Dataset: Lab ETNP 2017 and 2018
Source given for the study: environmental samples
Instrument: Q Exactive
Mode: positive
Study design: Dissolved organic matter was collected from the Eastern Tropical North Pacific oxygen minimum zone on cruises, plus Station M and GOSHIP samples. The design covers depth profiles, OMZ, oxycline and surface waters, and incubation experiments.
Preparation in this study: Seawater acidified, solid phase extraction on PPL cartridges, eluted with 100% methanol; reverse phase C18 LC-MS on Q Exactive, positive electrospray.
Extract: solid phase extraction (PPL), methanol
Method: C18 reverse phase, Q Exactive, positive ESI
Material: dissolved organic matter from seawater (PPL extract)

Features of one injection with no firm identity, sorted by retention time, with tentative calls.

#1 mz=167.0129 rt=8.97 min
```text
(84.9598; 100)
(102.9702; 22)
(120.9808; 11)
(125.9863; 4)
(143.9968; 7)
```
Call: Likely inorganic or metal-containing ion. Confidence 0.80.

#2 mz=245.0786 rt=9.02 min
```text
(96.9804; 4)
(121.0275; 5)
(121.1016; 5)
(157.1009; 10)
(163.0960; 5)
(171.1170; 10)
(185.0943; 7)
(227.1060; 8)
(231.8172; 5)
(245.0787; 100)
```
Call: Tentative composition C12H14NaO4+.

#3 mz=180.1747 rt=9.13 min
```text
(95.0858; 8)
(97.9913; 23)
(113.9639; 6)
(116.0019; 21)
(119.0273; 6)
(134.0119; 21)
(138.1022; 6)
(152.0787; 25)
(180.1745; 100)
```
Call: Ion formula C12H22N+; adduct and structure open. This scan alone may not settle the call.

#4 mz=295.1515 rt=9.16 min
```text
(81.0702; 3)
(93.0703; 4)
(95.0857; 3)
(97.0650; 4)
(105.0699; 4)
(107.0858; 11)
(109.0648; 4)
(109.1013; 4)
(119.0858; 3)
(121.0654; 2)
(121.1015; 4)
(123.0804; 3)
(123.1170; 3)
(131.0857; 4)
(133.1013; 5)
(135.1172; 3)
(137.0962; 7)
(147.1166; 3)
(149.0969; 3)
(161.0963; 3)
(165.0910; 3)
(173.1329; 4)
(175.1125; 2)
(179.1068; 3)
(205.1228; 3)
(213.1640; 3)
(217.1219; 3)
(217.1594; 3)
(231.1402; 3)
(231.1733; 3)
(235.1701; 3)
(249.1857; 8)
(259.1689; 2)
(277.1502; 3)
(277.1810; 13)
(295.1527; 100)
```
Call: C14H24NaO5+; most likely C14H24O5 as [M+Na]+. No structure assigned. This ion alone may not settle the call. Confidence 0.90.
Fragment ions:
- m/z 295.1527 C14H24NaO5+ precursor
- m/z 217.1219 C14H17O2+ loss of H7NaO3
- m/z 205.1228 C13H17O2+ loss of CH7NaO3
- m/z 179.1068 C11H15O2+
- m/z 175.1125 C12H15O+
- m/z 173.1329 C13H17+
- m/z 165.0910 C10H13O2+
- m/z 161.0963 C11H13O+
- m/z 149.0969 C10H13O+
- m/z 147.1166 C11H15+
- m/z 137.0962 C9H13O+
- m/z 135.1172 C10H15+
- m/z 133.1013 C10H13+
- m/z 131.0857 C10H11+
- m/z 123.1170 C9H15+
- m/z 123.0804 C8H11O+
- m/z 121.1015 C9H13+
- m/z 121.0654 C8H9O+
- m/z 119.0858 C9H11+
- m/z 109.1013 C8H13+
- m/z 109.0648 C7H9O+
- m/z 107.0858 C8H11+
- m/z 105.0699 C8H9+
- m/z 97.0650 C6H9O+
- m/z 95.0857 C7H11+
- m/z 93.0703 C7H9+
- m/z 81.0702 C6H9+

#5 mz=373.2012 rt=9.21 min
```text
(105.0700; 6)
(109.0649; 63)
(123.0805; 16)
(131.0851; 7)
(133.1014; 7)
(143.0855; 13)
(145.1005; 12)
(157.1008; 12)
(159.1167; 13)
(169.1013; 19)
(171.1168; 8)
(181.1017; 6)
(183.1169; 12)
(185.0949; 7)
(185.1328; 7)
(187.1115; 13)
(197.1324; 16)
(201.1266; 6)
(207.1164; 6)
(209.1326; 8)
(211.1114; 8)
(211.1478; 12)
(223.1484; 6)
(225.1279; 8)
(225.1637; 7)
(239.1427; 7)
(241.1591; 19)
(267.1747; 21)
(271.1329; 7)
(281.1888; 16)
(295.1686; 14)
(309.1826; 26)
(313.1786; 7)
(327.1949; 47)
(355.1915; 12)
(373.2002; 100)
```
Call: C22H29O5+; most likely C22H28O5 as [M+H]+. No structure assigned. Confidence 0.85.
Fragment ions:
- m/z 373.2002 C22H29O5+ precursor
- m/z 355.1915 C22H27O4+ loss of H2O
- m/z 327.1949 C21H27O3+ loss of CH2O2
- m/z 313.1786 C20H25O3+ loss of C2H4O2
- m/z 295.1686 C20H23O2+ loss of C2H6O3
- m/z 281.1888 C20H25O+ loss of C2H4O4
- m/z 271.1329 C17H19O3+
- m/z 267.1747 C19H23O+
- m/z 241.1591 C17H21O+
- m/z 239.1427 C17H19O+
- m/z 225.1637 C17H21+
- m/z 225.1279 C16H17O+
- m/z 223.1484 C17H19+
- m/z 211.1478 C16H19+
- m/z 211.1114 C15H15O+
- m/z 209.1326 C16H17+
- m/z 207.1164 C16H15+
- m/z 201.1266 C14H17O+
- m/z 197.1324 C15H17+
- m/z 187.1115 C13H15O+
- m/z 185.1328 C14H17+
- m/z 183.1169 C14H15+
- m/z 181.1017 C14H13+
- m/z 171.1168 C13H15+
- m/z 169.1013 C13H13+
- m/z 159.1167 C12H15+
- m/z 157.1008 C12H13+
- m/z 145.1005 C11H13+
- m/z 143.0855 C11H11+
- m/z 133.1014 C10H13+
- m/z 131.0851 C10H11+
- m/z 123.0805 C8H11O+
- m/z 109.0649 C7H9O+
- m/z 105.0700 C8H9+

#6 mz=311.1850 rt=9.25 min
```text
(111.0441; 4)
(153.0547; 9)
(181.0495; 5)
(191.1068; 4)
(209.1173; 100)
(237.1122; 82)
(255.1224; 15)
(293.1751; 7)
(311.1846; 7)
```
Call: C17H27O5+; most likely C17H26O5 as [M+H]+. No structure assigned. Confidence 0.83.
Fragment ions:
- m/z 311.1846 C17H27O5+ precursor
- m/z 293.1751 C17H25O4+ loss of H2O
- m/z 255.1224 C13H19O5+ loss of C4H8
- m/z 237.1122 C13H17O4+ loss of C4H10O
- m/z 209.1173 C12H17O3+
- m/z 191.1068 C12H15O2+
- m/z 181.0495 C9H9O4+
- m/z 153.0547 C8H9O3+

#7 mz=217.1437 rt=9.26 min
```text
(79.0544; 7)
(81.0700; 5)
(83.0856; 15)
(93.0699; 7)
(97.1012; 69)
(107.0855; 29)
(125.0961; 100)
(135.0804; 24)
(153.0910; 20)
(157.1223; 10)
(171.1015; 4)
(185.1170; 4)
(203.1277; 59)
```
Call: Likely Dimethyl azelate, COC(=O)CCCCCCCC(=O)OC (C11H20O4, [M+H]+). Class: Fatty Acyls. Confidence 0.71.
Candidates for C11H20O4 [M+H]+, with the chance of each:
- 0.71 Dimethyl azelate, COC(=O)CCCCCCCC(=O)OC
- 0.04 10-Methoxy-10-oxodecanoic acid, COC(=O)CCCCCCCCC(=O)O
- 0.25 other
Fragment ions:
- m/z 203.1277 C10H19O4+ loss of CH2
- m/z 171.1015 C9H15O3+ loss of C2H6O
- m/z 157.1223 C9H17O2+ loss of C2H4O2
- m/z 153.0910 C9H13O2+ loss of C2H8O2
- m/z 135.0804 C9H11O+ loss of C2H10O3
- m/z 125.0961 C8H13O+ loss of C3H8O3
- m/z 107.0855 C8H11+
- m/z 97.1012 C7H13+
- m/z 93.0699 C7H9+
- m/z 83.0856 C6H11+
- m/z 81.0700 C6H9+
- m/z 79.0544 C6H7+

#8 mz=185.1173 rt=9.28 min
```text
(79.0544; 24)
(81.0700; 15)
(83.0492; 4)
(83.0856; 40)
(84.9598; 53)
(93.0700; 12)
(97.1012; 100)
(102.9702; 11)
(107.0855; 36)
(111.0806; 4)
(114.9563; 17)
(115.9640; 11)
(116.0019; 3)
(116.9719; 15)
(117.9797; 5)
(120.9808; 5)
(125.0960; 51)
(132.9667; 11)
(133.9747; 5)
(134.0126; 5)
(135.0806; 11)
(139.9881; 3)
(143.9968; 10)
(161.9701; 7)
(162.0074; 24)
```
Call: Tentatively COC(=O)CCCCCCCC(=O)O (C10H18O4, [M+H-H2O]+). Confidence 0.56.
Candidates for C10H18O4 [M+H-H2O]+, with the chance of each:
- 0.56 COC(=O)CCCCCCCC(=O)O
- 0.06 Sebacic acid, O=C(O)CCCCCCCCC(=O)O
- 0.38 other
Fragment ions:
- m/z 135.0806 C9H11O+ loss of CH6O2
- m/z 125.0960 C8H13O+ loss of C2H4O2
- m/z 111.0806 C7H11O+ loss of C3H6O2
- m/z 107.0855 C8H11+ loss of C2H6O3
- m/z 97.1012 C7H13+ loss of C3H4O3
- m/z 93.0700 C7H9+ loss of C3H8O3
- m/z 83.0856 C6H11+
- m/z 83.0492 C5H7O+
- m/z 81.0700 C6H9+
- m/z 79.0544 C6H7+

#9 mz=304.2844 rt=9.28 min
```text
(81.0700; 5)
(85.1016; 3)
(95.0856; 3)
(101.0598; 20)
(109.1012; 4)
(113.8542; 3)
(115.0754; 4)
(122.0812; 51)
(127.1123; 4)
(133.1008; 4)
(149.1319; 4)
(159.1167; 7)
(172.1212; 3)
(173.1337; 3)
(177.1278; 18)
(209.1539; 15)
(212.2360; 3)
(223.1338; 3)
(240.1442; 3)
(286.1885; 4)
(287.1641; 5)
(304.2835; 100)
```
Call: C17H38NO3+; most likely C17H37NO3 as [M+H]+. No structure assigned. This scan alone may not settle the call. Confidence 0.72.
Candidates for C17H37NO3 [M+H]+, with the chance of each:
- 0.37 N,N-bis(2-hydroxyethyl)tridecan-1-amine oxide, CCCCCCCCCCCCC[N+]([O-])(CCO)CCO
- 0.63 other
Fragment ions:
- m/z 304.2835 C17H38NO3+ precursor
- m/z 149.1319 C11H17+
- m/z 133.1008 C10H13+
- m/z 127.1123 C8H15O+
- m/z 122.0812 C4H12NO3+
- m/z 115.0754 C6H11O2+
- m/z 109.1012 C8H13+
- m/z 101.0598 C5H9O2+
- m/z 95.0856 C7H11+
- m/z 85.1016 C6H13+
- m/z 81.0700 C6H9+

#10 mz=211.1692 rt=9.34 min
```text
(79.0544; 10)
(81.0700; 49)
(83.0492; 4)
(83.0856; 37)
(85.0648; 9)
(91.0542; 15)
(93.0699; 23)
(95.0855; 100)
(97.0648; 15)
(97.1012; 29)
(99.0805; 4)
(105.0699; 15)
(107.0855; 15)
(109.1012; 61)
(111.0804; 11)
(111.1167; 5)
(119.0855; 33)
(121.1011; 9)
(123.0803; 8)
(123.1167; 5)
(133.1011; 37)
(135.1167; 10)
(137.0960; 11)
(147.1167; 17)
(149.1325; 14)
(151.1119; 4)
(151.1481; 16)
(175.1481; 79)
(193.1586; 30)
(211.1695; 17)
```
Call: Likely the lipid FA 13:1;O (C13H24O3, [M+H-H2O]+). Confidence 0.72.
Fragment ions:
- m/z 211.1695 C13H23O2+ precursor
- m/z 193.1586 C13H21O+ loss of H2O
- m/z 175.1481 C13H19+ loss of 2 H2O
- m/z 151.1481 C11H19+ loss of C2H4O2
- m/z 149.1325 C11H17+ loss of C2H6O2
- m/z 147.1167 C11H15+ loss of C2H8O2
- m/z 137.0960 C9H13O+ loss of C4H10O
- m/z 135.1167 C10H15+ loss of C3H8O2
- m/z 133.1011 C10H13+ loss of C3H10O2
- m/z 123.1167 C9H15+ loss of C4H8O2
- m/z 123.0803 C8H11O+ loss of C5H12O
- m/z 121.1011 C9H13+ loss of C4H10O2
- m/z 111.1167 C8H15+
- m/z 111.0804 C7H11O+
- m/z 109.1012 C8H13+
- m/z 107.0855 C8H11+
- m/z 105.0699 C8H9+
- m/z 97.1012 C7H13+
- m/z 97.0648 C6H9O+
- m/z 95.0855 C7H11+
- m/z 93.0699 C7H9+
- m/z 91.0542 C7H7+
- m/z 85.0648 C5H9O+
- m/z 83.0856 C6H11+
- m/z 81.0700 C6H9+
- m/z 79.0544 C6H7+

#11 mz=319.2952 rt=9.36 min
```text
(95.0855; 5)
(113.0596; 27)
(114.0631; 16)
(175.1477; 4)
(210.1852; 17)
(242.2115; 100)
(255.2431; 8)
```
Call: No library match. Candidate ion formulas, none certain: C17H39N2O3+, score 0.09. Low-mass fragments fit 95.0855 C7H11+.

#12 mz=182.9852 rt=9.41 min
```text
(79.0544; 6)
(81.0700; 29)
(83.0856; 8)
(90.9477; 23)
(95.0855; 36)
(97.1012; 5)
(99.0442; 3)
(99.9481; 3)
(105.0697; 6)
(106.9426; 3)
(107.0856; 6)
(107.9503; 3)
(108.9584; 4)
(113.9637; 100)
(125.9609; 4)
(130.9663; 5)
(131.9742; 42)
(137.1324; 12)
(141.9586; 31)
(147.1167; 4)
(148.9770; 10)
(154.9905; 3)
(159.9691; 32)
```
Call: Likely inorganic or metal-containing ion. This scan alone may not settle the call. Confidence 0.78.

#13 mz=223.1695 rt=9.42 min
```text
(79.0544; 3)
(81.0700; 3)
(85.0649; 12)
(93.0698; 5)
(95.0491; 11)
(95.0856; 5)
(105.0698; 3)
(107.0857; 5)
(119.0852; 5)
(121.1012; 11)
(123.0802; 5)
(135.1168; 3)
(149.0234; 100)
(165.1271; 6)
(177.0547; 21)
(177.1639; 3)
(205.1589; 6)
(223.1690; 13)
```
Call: Ion formula C14H23O2+; adduct and structure open. Much of the strong signal is not assigned to this ion.

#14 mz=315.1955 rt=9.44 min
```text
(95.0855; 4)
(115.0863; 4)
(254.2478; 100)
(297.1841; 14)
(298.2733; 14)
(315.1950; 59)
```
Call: Tentative composition C20H27O3+. Much of the strong signal is not assigned to this ion.

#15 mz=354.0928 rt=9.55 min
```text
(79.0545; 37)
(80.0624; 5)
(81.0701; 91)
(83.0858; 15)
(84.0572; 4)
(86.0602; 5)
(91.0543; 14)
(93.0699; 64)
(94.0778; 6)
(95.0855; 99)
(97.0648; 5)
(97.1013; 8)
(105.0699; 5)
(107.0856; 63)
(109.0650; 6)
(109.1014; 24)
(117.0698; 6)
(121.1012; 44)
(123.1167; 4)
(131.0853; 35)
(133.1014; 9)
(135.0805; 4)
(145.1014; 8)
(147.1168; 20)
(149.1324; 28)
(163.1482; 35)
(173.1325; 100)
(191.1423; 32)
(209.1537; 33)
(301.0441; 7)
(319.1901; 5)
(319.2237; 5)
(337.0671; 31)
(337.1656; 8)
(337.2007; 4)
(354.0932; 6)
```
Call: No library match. Candidate ion formulas, none certain: C17H21ClNO3S+, score 0.30; C15H20N3O3S2+, score 0.11. Losses from the precursor: NH3 to 337.0671. Low-mass fragments fit 149.1324 C11H17+, 147.1168 C11H15+, 145.1014 C11H13+, 133.1014 C10H13+, 131.0853 C10H11+, 121.1012 C9H13+, 117.0698 C9H9+, 109.1014 C8H13+, 109.0650 C7H9O+, 107.0856 C8H11+, 105.0699 C8H9+, 97.1013 C7H13+, 95.0855 C7H11+, 93.0699 C7H9+, 91.0543 C7H7+, 83.0858 C6H11+, 81.0701 C6H9+, 79.0545 C6H7+.

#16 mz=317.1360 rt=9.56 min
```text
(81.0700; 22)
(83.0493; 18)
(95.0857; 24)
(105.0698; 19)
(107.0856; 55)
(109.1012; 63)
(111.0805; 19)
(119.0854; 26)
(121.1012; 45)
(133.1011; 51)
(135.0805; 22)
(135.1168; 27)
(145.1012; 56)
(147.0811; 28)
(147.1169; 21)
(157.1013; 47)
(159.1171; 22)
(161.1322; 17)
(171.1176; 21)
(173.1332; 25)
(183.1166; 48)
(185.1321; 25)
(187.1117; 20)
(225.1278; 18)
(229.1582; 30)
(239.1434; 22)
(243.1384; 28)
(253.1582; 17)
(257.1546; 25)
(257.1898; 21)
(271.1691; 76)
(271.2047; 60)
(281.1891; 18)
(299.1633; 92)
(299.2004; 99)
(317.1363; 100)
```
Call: C16H22NaO5+; most likely C16H22O5 as [M+Na]+. No structure assigned. Confidence 0.82.
Fragment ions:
- m/z 317.1363 C16H22NaO5+ precursor
- m/z 243.1384 C16H19O2+ loss of H3NaO3
- m/z 225.1278 C16H17O+ loss of H5NaO4
- m/z 187.1117 C13H15O+
- m/z 185.1321 C14H17+
- m/z 183.1166 C14H15+
- m/z 173.1332 C13H17+
- m/z 171.1176 C13H15+
- m/z 161.1322 C12H17+
- m/z 159.1171 C12H15+
- m/z 157.1013 C12H13+
- m/z 147.1169 C11H15+
- m/z 147.0811 C10H11O+
- m/z 145.1012 C11H13+
- m/z 135.1168 C10H15+
- m/z 135.0805 C9H11O+
- m/z 133.1011 C10H13+
- m/z 121.1012 C9H13+
- m/z 119.0854 C9H11+
- m/z 111.0805 C7H11O+
- m/z 109.1012 C8H13+
- m/z 107.0856 C8H11+
- m/z 105.0698 C8H9+
- m/z 95.0857 C7H11+
- m/z 83.0493 C5H7O+
- m/z 81.0700 C6H9+
